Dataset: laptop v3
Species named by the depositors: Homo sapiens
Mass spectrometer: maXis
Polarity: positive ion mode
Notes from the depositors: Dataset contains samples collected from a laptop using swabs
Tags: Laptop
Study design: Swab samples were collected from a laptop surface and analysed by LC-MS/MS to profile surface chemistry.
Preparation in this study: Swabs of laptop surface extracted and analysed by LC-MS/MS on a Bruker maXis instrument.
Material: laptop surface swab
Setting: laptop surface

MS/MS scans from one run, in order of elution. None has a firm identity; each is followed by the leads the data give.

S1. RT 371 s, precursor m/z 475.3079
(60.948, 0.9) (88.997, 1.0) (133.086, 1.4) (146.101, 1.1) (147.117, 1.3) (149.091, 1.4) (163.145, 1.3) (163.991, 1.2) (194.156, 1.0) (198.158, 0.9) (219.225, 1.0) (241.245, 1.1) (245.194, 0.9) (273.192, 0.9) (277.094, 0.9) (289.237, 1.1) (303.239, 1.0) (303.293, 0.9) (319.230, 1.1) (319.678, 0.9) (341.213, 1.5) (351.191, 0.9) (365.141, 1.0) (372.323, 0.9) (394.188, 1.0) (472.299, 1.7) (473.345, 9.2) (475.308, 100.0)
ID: Fragments with one fitting formula: 149.091 C5H13N2O3+, 147.117 C11H15+, 133.086 C6H13O3+. No confident formula. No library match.

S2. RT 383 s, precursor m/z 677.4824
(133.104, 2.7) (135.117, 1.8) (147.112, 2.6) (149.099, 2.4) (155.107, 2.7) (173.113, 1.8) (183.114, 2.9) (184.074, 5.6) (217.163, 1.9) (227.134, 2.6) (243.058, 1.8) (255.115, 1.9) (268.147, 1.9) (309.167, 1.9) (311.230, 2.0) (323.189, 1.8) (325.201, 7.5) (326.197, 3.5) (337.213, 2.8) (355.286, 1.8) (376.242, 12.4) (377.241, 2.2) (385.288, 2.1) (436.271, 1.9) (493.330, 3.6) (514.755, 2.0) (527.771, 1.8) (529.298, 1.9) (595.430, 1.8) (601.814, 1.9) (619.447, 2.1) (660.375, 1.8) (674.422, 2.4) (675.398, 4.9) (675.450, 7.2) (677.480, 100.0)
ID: Fragments with one fitting formula: 155.107 C9H15O2+, 147.112 C6H15N2O2+, 135.117 C10H15+. No confident formula. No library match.

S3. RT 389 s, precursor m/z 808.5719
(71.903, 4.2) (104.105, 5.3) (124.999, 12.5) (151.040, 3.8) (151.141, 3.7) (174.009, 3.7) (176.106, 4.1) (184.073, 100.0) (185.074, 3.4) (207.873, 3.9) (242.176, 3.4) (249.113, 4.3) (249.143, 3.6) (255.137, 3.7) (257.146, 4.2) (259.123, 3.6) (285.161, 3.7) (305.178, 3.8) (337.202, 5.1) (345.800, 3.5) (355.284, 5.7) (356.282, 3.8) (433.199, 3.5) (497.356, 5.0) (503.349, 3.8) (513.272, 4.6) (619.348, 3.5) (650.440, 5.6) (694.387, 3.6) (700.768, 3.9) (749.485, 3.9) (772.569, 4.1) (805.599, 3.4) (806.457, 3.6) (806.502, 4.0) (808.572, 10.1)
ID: C42H83NO11P+; most likely C42H82NO11P as [M+H]+. No structure assigned. Class: Glycerophospholipids. Estimated probability 0.82.
Candidates, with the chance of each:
  CCCCCCCCCCCCCCCC(=O)OCC(COP(=O)([O-])OCC[N+](C)(C)C)OC(=O)CCCCCCCC1OOC(CCCCCCCC)O1 as [M+H]+ 0.38
  CCCCCCCCCCCCCCCC(=O)OCC(COP(=O)(O)OCC[N+](C)(C)C)OC(=O)CCCCCCCC1OOOC1CCCCCCCC as [M]+ 0.07
  other 0.55
Peaks:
  m/z 808.572 precursor
  m/z 650.440 C33H65NO9P+
  m/z 355.284 C21H39O4+
  m/z 337.202 C19H29O5+
  m/z 249.113 C14H17O4+
  m/z 184.073 C5H15NO4P+
  m/z 176.106 C11H14NO+
  m/z 124.999 C2H6O4P+

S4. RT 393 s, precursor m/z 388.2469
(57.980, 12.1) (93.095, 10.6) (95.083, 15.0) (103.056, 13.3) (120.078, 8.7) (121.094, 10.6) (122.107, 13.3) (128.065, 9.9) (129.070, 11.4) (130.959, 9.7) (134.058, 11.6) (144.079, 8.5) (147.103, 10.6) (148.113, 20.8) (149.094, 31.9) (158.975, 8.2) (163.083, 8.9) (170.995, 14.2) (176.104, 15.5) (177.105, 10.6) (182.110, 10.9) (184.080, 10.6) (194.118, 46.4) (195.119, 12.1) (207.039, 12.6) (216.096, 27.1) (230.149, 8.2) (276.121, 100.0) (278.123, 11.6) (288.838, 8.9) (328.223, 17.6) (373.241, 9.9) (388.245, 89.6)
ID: Fragments with one fitting formula: 148.113 C10H14N+, 147.103 C7H15O3+, 129.070 C10H9+. No confident formula. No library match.

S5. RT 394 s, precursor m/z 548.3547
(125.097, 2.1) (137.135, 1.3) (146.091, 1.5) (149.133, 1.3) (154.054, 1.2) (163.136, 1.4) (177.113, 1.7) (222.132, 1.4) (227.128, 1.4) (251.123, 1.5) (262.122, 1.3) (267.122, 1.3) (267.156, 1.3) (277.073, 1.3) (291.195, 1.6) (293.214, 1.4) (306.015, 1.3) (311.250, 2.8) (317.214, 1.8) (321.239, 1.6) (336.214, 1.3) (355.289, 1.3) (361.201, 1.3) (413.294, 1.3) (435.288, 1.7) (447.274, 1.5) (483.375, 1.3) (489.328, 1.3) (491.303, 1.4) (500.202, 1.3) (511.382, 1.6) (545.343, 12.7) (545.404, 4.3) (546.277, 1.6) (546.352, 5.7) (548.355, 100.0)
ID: Fragments with one fitting formula: 149.133 C11H17+, 146.091 C5H12N3O2+, 125.097 C8H13O+. No confident formula. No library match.

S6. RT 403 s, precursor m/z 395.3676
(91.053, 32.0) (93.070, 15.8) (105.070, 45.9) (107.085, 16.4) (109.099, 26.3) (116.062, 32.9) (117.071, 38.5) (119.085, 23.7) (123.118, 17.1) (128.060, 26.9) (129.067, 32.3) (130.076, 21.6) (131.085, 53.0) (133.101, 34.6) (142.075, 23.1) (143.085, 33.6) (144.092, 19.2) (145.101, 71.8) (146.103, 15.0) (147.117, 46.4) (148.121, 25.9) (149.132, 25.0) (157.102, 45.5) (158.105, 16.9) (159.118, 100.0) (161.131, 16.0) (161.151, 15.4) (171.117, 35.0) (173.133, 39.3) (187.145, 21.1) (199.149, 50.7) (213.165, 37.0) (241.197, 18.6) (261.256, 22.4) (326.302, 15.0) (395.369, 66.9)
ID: Best ion formula, uncertain: C29H47+. Class: Steroids and steroid derivatives. Estimated probability 0.90.
Peaks:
  m/z 395.369 precursor
  m/z 261.256 C19H33+
  m/z 241.197 C18H25+
  m/z 199.149 C15H19+
  m/z 173.133 C13H17+
  m/z 171.117 C13H15+
  m/z 159.118 C12H15+
  m/z 157.102 C12H13+
  m/z 149.132 C11H17+
  m/z 147.117 C11H15+
  m/z 145.101 C11H13+
  m/z 143.085 C11H11+
  m/z 133.101 C10H13+
  m/z 131.085 C10H11+
  m/z 119.085 C9H11+
  m/z 116.062 C9H8+•
  m/z 107.085 C8H11+
  m/z 105.070 C8H9+
  m/z 93.070 C7H9+

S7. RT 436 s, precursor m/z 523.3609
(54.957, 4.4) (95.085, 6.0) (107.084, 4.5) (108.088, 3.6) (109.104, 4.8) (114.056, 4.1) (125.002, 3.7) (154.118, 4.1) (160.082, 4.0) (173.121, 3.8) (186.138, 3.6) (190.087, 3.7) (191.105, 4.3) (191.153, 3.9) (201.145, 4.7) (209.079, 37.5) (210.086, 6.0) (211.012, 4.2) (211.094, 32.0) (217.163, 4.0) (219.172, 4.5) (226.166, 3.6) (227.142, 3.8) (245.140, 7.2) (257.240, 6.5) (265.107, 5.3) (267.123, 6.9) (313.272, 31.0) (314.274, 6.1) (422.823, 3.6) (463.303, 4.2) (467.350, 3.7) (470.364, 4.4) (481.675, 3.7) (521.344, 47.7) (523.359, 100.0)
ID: Composition C28H52NaO7+; not identified further. Class: Glycerolipids. Estimated probability 1.00.
Peaks:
  m/z 523.359 precursor
  m/z 463.303 C25H44NaO6+
  m/z 313.272 C19H37O3+
  m/z 267.123 C14H19O5+
  m/z 219.172 C13H24NaO+
  m/z 211.094 C9H16NaO4+
  m/z 209.079 C9H14NaO4+
  m/z 95.085 C7H11+

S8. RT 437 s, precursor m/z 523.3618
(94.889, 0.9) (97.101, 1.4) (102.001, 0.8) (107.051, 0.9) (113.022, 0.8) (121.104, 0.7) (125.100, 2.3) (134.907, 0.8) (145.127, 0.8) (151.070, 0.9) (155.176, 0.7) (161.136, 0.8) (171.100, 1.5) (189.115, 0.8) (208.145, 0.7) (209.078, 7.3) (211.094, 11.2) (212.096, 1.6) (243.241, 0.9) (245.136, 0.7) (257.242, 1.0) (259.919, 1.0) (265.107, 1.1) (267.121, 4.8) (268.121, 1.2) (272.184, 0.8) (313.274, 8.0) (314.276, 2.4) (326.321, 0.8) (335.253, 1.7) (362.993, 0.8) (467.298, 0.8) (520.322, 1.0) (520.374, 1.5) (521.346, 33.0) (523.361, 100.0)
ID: Composition C28H52NaO7+; not identified further.

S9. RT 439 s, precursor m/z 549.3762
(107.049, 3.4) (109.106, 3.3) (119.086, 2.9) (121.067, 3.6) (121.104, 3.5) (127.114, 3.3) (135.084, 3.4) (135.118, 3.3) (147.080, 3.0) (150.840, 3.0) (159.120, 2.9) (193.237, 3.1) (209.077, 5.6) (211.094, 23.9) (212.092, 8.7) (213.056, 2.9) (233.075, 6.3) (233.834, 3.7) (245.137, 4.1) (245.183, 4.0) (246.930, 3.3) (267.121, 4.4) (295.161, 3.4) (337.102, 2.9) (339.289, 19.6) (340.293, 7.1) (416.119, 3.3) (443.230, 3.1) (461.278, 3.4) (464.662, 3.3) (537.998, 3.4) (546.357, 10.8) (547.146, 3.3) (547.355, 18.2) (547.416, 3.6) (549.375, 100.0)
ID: Fragments with one fitting formula: 135.118 C10H15+, 119.086 C9H11+. No confident formula. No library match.

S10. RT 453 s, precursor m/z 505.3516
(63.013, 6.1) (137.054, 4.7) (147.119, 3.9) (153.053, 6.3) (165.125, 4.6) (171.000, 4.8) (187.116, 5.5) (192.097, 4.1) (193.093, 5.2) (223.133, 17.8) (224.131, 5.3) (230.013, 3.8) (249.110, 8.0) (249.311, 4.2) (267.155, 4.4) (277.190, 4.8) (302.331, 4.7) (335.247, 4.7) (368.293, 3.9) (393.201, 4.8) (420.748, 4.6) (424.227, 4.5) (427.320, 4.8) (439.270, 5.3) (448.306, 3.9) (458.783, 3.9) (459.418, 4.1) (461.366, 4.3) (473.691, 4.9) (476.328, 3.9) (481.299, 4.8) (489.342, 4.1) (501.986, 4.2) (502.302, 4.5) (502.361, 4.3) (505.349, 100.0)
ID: Best ion formula, uncertain: C30H49O6+. This scan alone may not settle the call.

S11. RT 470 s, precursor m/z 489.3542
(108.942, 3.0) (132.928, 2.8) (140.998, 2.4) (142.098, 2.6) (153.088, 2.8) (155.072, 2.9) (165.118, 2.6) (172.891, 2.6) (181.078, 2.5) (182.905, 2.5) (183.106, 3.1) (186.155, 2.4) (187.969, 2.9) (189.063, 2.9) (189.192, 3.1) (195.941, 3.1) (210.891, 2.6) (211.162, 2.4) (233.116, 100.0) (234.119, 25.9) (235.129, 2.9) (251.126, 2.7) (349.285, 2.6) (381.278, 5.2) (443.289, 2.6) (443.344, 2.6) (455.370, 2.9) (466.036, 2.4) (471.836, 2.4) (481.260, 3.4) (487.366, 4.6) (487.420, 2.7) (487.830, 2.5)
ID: Best ion formula, uncertain: C30H49O5+. This scan alone may not settle the call. Estimated probability 0.79.
Peaks:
  m/z 233.116 C14H17O3+

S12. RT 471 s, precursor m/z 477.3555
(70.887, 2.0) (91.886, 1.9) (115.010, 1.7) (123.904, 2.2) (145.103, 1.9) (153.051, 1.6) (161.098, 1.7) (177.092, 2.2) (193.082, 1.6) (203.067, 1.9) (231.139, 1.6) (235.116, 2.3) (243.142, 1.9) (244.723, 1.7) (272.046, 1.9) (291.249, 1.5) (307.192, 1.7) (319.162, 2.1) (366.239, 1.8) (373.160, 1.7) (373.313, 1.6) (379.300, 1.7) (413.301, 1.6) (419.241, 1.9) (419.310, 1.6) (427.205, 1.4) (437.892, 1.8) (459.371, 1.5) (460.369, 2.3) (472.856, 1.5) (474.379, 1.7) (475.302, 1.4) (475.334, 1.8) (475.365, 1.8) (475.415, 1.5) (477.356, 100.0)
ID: Best ion formula, uncertain: C29H49O5+. This scan alone may not settle the call.

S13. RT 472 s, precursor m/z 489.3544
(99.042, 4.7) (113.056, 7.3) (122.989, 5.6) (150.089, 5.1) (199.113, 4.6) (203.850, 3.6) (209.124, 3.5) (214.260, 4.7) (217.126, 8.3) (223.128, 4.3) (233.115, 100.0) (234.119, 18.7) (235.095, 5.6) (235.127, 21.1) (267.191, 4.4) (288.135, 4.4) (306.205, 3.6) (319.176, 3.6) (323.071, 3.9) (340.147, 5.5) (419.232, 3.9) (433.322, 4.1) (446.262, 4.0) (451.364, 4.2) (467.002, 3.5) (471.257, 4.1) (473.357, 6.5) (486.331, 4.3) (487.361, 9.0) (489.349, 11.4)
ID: Best ion formula, uncertain: C30H49O5+. This scan alone may not settle the call.

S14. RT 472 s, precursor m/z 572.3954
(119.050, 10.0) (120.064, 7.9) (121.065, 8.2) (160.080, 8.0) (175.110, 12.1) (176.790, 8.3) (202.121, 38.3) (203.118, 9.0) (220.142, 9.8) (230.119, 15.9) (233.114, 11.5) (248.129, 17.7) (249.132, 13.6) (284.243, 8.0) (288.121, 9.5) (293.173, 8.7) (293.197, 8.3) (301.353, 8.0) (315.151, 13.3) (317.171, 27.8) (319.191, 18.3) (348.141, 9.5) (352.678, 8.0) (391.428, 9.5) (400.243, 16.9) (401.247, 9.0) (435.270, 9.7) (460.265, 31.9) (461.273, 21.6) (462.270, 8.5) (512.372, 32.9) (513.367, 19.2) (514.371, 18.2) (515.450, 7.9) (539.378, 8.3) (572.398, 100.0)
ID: Neutral losses: C2H4O2 to 512.372. Fragments with one fitting formula: 121.065 C8H9O+. No confident formula. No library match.

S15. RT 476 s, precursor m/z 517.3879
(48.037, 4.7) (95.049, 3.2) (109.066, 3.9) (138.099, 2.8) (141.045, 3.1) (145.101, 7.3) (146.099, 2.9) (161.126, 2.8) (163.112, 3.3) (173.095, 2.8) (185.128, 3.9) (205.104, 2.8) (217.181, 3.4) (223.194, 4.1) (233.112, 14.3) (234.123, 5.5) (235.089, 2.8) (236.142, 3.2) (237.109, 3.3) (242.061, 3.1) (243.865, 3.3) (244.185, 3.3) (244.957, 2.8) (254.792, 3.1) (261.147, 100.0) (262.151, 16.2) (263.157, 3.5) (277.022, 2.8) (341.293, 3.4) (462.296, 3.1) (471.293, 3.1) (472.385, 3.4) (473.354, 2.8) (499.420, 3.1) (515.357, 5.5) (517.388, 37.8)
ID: C30H54NaO5+; most likely C30H54O5 as [M+Na]+. No structure assigned. This scan alone may not settle the call. Estimated probability 0.87.
Peaks:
  m/z 517.388 precursor
  m/z 145.101 C11H13+

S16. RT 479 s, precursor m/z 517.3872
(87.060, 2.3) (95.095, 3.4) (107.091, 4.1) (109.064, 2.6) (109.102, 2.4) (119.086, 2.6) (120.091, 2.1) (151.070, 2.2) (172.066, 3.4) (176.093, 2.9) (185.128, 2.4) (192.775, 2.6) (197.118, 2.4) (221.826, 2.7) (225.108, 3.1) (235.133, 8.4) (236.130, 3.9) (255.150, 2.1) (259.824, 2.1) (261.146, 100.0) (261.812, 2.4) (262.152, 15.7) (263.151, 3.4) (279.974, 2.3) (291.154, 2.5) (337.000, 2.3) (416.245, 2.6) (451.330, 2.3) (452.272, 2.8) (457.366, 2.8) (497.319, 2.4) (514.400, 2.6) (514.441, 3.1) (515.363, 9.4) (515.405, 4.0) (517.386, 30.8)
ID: C30H54NaO5+; most likely C30H54O5 as [M+Na]+. No structure assigned. This scan alone may not settle the call. Estimated probability 0.90.
Peaks:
  m/z 517.386 precursor
  m/z 261.146 C14H22NaO3+
  m/z 235.133 C14H19O3+
